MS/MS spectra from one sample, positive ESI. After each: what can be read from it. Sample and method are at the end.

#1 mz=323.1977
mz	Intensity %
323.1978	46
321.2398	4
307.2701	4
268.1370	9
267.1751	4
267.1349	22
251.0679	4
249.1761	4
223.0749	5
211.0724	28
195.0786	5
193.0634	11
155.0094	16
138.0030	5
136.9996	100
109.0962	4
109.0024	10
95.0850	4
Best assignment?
Tentative formulas, best first: C15H32O5P+ 0.19. Neutral losses: C4H8 to 267.1349. Observed at 5.9 min.

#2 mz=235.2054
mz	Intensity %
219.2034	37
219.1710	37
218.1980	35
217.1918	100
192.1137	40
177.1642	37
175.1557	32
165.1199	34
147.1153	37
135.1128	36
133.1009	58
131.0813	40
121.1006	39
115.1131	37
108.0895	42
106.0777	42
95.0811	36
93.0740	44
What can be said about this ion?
Fragments with one fitting formula: 147.1153 C11H15+, 133.1009 C10H13+, 121.1006 C9H13+. Observed at 5.9 min.

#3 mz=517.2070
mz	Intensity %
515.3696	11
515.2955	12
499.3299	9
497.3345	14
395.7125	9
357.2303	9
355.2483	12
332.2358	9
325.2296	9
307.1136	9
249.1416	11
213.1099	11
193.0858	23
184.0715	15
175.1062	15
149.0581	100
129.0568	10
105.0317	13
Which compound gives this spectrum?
Unknown. Observed at 5.9 min.

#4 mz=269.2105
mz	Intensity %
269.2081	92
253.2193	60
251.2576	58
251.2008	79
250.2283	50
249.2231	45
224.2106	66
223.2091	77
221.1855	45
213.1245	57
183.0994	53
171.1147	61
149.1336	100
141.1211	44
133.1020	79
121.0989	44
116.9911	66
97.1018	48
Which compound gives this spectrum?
Tentative composition C16H29O3+. A better scan would help confirm this. Some main peaks are unassigned, so the spectrum may be mixed. Observed at 6.0 min.

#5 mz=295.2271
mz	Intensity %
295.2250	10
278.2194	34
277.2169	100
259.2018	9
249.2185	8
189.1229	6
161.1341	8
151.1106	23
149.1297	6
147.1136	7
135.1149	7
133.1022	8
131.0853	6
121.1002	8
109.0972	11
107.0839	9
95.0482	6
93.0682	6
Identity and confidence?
Ion formula C18H31O3+; adduct and structure open. A better scan would help confirm this. Observed at 6.2 min.

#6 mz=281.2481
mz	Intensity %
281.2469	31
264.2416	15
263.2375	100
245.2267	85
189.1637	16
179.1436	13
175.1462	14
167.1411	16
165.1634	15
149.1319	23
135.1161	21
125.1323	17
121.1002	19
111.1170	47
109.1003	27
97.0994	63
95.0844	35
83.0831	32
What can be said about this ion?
Likely formula C18H32O2 ([M+H]+, ion C18H33O2+). Likely class: Fatty Acyls. Confidence 0.83. Observed at 6.2 min.
Peak assignments: 95.0844 C7H11+; 109.1003 C8H13+; 111.1170 C8H15+; 121.1002 C9H13+; 125.1323 C9H17+; 135.1161 C10H15+; 149.1319 C11H17+; 165.1634 C12H21+; 245.2267 C18H29+; 263.2375 C18H31O+; 281.2469 precursor

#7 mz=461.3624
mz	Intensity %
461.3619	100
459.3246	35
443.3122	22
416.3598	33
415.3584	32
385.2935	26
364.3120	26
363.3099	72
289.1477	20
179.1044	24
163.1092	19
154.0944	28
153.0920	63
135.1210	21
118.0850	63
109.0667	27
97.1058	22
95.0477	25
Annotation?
Tentative composition C29H49O4+. A better scan would help confirm this. Some main peaks are unassigned, so the spectrum may be mixed. Observed at 6.3 min.

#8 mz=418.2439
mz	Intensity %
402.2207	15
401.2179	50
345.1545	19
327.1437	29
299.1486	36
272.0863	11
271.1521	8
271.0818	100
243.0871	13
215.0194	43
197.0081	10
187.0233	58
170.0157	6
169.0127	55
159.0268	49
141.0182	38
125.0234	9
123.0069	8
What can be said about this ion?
Likely formula C20H32O8 ([M+NH4]+, ion C20H36NO8+). Likely class: Carboxylic acids and derivatives. Confidence 0.94. Observed at 6.3 min.
Peak assignments: 125.0234 C6H5O3+; 141.0182 C6H5O4+; 169.0127 C7H5O5+; 187.0233 C7H7O6+; 197.0081 C8H5O6+; 271.1521 C14H23O5+; 299.1486 C15H23O6+; 345.1545 C16H25O8+; 401.2179 C20H33O8+

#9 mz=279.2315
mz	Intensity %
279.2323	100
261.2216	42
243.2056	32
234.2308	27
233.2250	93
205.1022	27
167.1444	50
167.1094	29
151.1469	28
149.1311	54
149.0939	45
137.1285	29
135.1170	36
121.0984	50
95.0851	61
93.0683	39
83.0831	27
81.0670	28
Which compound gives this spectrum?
Ion formula C18H31O2+; adduct and structure open. A better scan would help confirm this. Some main peaks are unassigned, so the spectrum may be mixed. Observed at 6.6 min.

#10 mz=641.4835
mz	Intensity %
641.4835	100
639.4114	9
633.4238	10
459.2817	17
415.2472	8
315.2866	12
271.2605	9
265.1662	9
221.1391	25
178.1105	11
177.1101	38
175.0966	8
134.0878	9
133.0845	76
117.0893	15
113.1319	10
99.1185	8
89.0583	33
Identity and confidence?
Tentative composition C33H69O11+. A better scan would help confirm this. Observed at 6.7 min.

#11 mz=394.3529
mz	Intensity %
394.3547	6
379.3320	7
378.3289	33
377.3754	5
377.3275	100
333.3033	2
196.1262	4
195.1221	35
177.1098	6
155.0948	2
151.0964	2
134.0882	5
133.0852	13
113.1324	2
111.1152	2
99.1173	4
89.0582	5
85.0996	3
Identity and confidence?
Tentative composition C21H48NO5+. The call may need more than this one scan. Observed at 6.7 min.

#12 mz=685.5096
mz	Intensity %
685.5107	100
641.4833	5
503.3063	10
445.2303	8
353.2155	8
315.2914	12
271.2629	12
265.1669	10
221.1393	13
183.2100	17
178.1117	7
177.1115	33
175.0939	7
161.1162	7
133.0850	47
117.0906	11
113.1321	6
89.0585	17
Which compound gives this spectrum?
Likely formula C35H72O12 ([M+H]+, ion C35H73O12+). Likely class: Organooxygen compounds. Confidence 0.80. Observed at 6.8 min.
Candidates for C35H72O12 [M+H]+, with the chance of each: CCCCCCCCCCCCCOCCOCCOCCOCCOCCOCCOCCOCCOCCOCCOCCO (32%); something else (68%)
Peak assignments: 89.0585 C4H9O2+; 113.1321 C8H17+; 117.0906 C6H13O2+; 133.0850 C6H13O3+; 161.1162 C8H17O3+; 177.1115 C8H17O4+; 183.2100 C13H27+; 271.2629 C17H35O2+; 353.2155 C16H33O8+; 503.3063 C22H47O12+; 641.4833 C33H69O11+; 685.5107 precursor

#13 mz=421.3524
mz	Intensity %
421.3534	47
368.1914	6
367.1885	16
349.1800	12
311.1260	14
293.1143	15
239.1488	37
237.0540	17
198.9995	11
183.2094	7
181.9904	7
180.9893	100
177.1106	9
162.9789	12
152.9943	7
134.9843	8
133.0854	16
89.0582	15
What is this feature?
Likely formula C23H48O6 ([M+H]+, ion C23H49O6+). Some main peaks are unassigned, so the spectrum may be mixed. Observed at 6.9 min.

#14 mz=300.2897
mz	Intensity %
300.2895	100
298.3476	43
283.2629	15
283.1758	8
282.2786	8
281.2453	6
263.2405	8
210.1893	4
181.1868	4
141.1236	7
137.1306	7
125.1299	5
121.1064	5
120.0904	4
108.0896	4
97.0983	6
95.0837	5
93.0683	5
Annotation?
Ion formula C18H38NO2+; adduct and structure open. Observed at 6.9 min.

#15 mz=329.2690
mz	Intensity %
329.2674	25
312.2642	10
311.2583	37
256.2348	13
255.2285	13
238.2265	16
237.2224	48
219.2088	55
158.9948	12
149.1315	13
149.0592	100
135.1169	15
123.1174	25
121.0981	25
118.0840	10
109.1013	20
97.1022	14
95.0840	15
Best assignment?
Ion formula C19H37O4+; adduct and structure open. A better scan would help confirm this. Observed at 6.9 min.

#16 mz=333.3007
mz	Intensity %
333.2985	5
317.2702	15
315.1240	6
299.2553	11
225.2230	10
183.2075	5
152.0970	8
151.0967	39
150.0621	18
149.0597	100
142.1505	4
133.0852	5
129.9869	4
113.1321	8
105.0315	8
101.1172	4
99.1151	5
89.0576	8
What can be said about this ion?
Tentative composition C19H41O4+. Observed at 6.9 min.

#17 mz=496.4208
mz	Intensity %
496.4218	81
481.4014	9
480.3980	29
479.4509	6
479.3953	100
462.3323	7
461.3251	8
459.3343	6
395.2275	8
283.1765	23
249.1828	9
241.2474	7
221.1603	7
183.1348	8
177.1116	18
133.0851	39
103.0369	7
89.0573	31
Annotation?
Likely formula C26H54O7 ([M+NH4]+, ion C26H58NO7+). Confidence 0.75. Observed at 7.0 min.
Candidates for C26H54O7 [M+NH4]+, with the chance of each: 3,6,9,12,15,18-Hexaoxadotriacontan-1-ol, CCCCCCCCCCCCCCOCCOCCOCCOCCOCCOCCO (38%); something else (62%)
Peak assignments: 249.1828 C16H25O2+; 479.3953 C26H55O7+; 496.4218 precursor

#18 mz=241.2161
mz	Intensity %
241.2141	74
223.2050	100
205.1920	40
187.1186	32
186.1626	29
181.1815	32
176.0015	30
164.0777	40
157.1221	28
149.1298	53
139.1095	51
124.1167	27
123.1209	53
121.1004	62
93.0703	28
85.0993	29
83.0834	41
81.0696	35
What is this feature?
Ion formula C15H29O2+; adduct and structure open. Some main peaks are unassigned, so the spectrum may be mixed. Observed at 7.0 min.

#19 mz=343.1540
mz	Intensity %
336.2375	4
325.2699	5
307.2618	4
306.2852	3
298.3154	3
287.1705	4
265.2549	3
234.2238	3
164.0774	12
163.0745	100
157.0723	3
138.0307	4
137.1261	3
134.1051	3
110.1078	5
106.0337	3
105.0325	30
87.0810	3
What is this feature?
[M+H]+ of C20H22O5; a weak lead is Di(propylene glycol) dibenzoate, CC(COCC(C)OC(=O)c1ccccc1)OC(=O)c1ccccc1 or something close to it. A better scan would help confirm this. Confidence 0.69. Observed at 7.0 min.
Candidates for C20H22O5 [M+H]+, with the chance of each: Di(propylene glycol) dibenzoate, CC(COCC(C)OC(=O)c1ccccc1)OC(=O)c1ccccc1 (39%); 2-(2-benzoyloxypropoxy)propyl benzoate, CC(COC(=O)c1ccccc1)OCC(C)OC(=O)c1ccccc1 (8%); 3-(3-benzoyloxypropoxy)propyl benzoate, O=C(OCCCOCCCOC(=O)c1ccccc1)c1ccccc1 (7%); something else (46%)
Peak assignments: 105.0325 C7H5O+; 163.0745 C10H11O2+

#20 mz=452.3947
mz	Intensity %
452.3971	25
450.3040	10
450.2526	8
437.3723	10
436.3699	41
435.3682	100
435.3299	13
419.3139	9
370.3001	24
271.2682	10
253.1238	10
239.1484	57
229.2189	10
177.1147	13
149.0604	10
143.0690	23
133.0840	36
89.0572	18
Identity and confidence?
Likely formula C24H50O6 ([M+NH4]+, ion C24H54NO6+). Confidence 0.75. Observed at 7.1 min.
Candidates for C24H50O6 [M+NH4]+, with the chance of each: CCCCCCCCCCCCCCOCCOCCOCCOCCOCCO (48%); something else (52%)
Peak assignments: 143.0690 C7H11O3+; 239.1484 C10H23O6+; 435.3682 C24H51O6+; 452.3971 precursor

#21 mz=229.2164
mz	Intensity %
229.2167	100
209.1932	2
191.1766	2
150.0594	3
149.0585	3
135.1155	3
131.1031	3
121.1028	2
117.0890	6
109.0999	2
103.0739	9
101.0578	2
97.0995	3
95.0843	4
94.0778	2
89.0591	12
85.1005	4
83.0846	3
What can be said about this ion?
Ion formula C14H29O2+; adduct and structure open. Observed at 7.1 min.

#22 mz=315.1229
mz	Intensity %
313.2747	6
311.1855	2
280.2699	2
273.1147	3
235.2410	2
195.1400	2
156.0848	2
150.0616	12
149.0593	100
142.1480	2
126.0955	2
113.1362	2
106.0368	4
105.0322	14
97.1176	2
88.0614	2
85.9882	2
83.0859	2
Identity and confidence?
Likely formula C18H18O5 ([M+H]+, ion C18H19O5+). A better scan would help confirm this. Confidence 0.76. Observed at 7.2 min.
Candidates for C18H18O5 [M+H]+, with the chance of each: Diethylene glycol dibenzoate, O=C(OCCOCCOC(=O)c1ccccc1)c1ccccc1 (33%); something else (67%)
Peak assignments: 105.0322 C7H5O+; 149.0593 C9H9O2+

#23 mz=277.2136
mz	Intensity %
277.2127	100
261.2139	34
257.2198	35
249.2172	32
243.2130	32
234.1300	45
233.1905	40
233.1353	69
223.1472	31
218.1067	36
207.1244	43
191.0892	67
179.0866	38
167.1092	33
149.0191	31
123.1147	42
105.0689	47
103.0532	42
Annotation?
Ion formula C16H30NaO2+; adduct and structure open. This ion alone may not settle the call. Some main peaks are unassigned, so the spectrum may be mixed. Observed at 7.2 min.

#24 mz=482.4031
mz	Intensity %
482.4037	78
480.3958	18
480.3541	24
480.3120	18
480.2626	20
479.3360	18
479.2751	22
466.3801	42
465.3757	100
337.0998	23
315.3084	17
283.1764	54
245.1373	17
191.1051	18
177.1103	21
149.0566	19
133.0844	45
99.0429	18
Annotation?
Tentative composition C25H56NO7+. A better scan would help confirm this. Observed at 7.3 min.

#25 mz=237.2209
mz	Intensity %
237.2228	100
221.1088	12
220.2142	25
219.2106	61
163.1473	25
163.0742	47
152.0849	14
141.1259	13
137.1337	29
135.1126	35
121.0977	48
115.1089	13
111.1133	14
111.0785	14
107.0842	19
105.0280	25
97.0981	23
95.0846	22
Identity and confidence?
Fragments with one fitting formula: 163.1473 C12H19+, 95.0846 C7H11+. Observed at 7.3 min.

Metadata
Sample origin: Homo sapiens
Instrument: maXis
Preparation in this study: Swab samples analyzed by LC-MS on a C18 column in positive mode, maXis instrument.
Study design: Surface skin metabolomics of surfers sampled at different body sites, plus a surfboard sample. Volunteers were each swabbed at nine body sites. The design allows comparison of body sites.
Sample: method: C18 column, positive mode, maXis; material: skin swab, ear
Data set: Surferbiome London
